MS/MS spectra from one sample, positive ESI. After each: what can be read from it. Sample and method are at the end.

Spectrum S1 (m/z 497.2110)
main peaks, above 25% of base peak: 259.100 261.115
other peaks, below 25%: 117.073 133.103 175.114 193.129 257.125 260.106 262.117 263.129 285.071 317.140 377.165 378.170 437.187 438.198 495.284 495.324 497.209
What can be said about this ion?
Mass differences fit C2H4O2 to 437.187. Candidate ion formulas, none certain: C27H33N2O5S+ (95% of fragment height). RT 4.8 min.

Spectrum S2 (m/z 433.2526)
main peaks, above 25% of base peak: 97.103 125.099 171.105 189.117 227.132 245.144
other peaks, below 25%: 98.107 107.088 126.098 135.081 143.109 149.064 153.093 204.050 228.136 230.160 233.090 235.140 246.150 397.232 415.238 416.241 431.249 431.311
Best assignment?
Mass differences fit H2O to 415.238, 2 H2O to 397.232. By mass alone: 97.103 C7H13+. RT 4.9 min.

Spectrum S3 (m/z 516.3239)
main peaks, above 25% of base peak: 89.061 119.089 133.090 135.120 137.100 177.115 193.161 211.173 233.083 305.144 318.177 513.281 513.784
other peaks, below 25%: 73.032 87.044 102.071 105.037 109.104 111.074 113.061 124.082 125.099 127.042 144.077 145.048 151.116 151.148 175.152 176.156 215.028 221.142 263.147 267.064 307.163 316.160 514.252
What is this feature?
Ion formula probably C26H46NO9+. A better scan would help confirm this. Estimated probability 0.67. RT 3.9 min.
Fragment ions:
  316.160 C11H26NO9+
  267.064 C16H11O4+
  263.147 C12H23O6+
  193.161 C13H21O+
  151.148 C11H19+
  145.048 C6H9O4+
  113.061 C6H9O2+
  89.061 C4H9O2+
  87.044 C4H7O2+

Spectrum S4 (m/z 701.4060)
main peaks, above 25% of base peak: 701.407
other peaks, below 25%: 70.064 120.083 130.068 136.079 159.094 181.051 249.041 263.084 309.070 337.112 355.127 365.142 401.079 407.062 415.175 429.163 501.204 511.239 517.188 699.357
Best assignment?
By mass alone: 70.064 C4H8N+. Often a marker: 70.064 (proline immonium); isomers are possible. Candidate ion formulas, none certain: C45H51F2N4O+ (91% of fragment height); C42H52F3N4O2+ (91% of fragment height). RT 3.6 min.

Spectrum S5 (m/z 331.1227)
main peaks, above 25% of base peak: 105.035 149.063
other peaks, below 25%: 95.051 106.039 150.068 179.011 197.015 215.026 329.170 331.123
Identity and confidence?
Candidate ion formulas, none certain: C16H19N4O2S+ (91% of fragment height). The first would be C16H18N4O2S as [M+H]+. RT 4.8 min.

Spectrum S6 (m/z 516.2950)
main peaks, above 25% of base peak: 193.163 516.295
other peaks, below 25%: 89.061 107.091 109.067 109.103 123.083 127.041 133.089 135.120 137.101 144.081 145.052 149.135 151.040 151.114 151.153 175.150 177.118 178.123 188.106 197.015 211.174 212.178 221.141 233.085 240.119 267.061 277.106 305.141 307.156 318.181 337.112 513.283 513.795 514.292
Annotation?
Ion formula probably C26H46NO7S+. A better scan would help confirm this. RT 3.9 min.

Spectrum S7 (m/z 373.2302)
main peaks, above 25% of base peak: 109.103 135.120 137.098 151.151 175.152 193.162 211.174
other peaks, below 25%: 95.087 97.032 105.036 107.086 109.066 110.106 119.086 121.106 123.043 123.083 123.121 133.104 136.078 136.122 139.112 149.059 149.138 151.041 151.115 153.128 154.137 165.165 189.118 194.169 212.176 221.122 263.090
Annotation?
Mass differences fit C6H10O5 to 211.174. By mass alone: 165.165 C12H21+, 149.138 C5H17N4O+, 95.087 C7H11+. RT 3.6 min.

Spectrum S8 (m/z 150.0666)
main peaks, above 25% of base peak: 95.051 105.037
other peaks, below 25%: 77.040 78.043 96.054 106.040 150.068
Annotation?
C7H8N3O+; most likely C7H7N3O as [M+H]+. No structure assigned. Much of the strong signal is not assigned to this ion. RT 3.7 min.

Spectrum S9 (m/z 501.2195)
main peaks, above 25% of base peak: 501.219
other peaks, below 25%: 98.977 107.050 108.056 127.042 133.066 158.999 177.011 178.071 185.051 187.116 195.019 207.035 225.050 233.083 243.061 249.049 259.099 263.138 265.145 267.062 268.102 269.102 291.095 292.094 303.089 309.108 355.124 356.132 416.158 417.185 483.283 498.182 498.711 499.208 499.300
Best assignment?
Likely calcium adduct ion: CaC18H39NO12+. Estimated probability 0.57. RT 3.6 min.

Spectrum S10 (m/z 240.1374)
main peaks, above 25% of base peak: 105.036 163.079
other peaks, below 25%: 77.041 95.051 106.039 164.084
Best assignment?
By mass alone: 95.051 C6H7O+. Candidate ion formulas, none certain: C8H22N3O3S+ (100% of fragment height). RT 4.4 min.

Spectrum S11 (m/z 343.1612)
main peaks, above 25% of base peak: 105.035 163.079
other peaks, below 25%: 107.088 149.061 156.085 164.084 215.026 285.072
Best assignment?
Ion formula probably C20H24ClN2O+. A better scan would help confirm this. Estimated probability 0.62. RT 4.9 min.
Fragment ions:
  215.026 C13H8ClO+
  105.035 C7H5O+

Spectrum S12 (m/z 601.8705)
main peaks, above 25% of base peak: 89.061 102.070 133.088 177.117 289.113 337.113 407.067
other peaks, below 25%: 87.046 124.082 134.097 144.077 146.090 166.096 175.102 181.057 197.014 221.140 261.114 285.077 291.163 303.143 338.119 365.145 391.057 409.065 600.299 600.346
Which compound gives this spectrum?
By mass alone: 89.061 C4H9O2+, 87.046 C4H7O2+. Often a marker: 89.061 (polyethylene glycol unit); isomers are possible. RT 4.1 min.

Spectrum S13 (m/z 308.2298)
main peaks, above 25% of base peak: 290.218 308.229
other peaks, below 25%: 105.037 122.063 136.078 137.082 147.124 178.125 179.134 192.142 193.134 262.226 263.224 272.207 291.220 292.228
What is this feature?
Mass differences fit H2O to 290.218, CH2O2 to 262.226. RT 4.2 min.

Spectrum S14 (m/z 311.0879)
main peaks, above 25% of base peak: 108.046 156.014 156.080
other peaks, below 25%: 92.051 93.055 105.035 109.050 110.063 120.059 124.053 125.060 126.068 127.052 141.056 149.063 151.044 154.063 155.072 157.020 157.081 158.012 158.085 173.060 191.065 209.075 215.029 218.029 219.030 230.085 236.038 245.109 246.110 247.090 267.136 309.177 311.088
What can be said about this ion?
Candidate ion formulas, none certain: C14H19N2O2S2+ (94% of fragment height). RT 3.8 min.

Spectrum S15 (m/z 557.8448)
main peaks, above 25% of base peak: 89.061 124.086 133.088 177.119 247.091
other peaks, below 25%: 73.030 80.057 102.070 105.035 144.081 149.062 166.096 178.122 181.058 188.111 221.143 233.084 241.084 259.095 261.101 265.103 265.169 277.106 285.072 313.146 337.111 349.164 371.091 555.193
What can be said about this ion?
By mass alone: 89.061 C4H9O2+, 73.030 C3H5O2+. Often a marker: 89.061 (polyethylene glycol unit); isomers are possible. RT 4.0 min.

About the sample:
Source: Homo sapiens
Instrument: maXis
Preparation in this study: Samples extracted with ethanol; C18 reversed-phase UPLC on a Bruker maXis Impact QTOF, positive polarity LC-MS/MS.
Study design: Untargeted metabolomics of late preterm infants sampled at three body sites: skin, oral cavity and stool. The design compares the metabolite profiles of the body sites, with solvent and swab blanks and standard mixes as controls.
Material: skin swab
Method: C18 RP-UPLC maXis Impact positive mode
Clinical group: healthy late preterm infant
